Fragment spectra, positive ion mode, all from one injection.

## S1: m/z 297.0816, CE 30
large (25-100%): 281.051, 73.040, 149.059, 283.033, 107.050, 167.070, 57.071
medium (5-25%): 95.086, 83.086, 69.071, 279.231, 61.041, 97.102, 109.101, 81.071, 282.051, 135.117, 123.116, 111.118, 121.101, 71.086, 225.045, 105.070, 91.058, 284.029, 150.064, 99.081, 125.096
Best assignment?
Small ions: 135.117 C10H15+, 111.118 C8H15+, 105.070 C8H9+, 97.102 C7H13+, 95.086 C7H11+, 83.086 C6H11+, 81.071 C6H9+, 73.040 C2H5N2O+, 71.086 C5H11+. Formula: undetermined. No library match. Retention 932 s.

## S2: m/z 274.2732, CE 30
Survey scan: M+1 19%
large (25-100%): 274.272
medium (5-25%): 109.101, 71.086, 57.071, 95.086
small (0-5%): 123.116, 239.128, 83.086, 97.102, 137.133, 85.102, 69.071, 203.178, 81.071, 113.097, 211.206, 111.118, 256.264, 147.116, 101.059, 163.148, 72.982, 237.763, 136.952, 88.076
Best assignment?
Losses from the precursor: H2O to 256.264. Small ions: 88.076 C4H10NO+, 85.102 C6H13+, 71.086 C5H11+, 69.071 C5H9+. Formula: undetermined. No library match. Retention 933 s.

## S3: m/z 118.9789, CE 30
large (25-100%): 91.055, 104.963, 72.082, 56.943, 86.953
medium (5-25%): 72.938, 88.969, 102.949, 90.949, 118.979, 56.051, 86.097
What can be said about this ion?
Likely inorganic or metal-containing ion. Retention 934 s.

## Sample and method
Organism or sample type: Homo sapiens
MS platform: Agilent 6545 QTOF
Sample: material: breast cancer cells; genotype: KDM2B knockdown (shKDM2B); extract: 80% methanol; strain: MDA-MB-231; chromatography: Reversed phase; Agilent InfityLab Poroshell 120 SB-C18 (100 x 2.1mm, 2.7um)
Dataset: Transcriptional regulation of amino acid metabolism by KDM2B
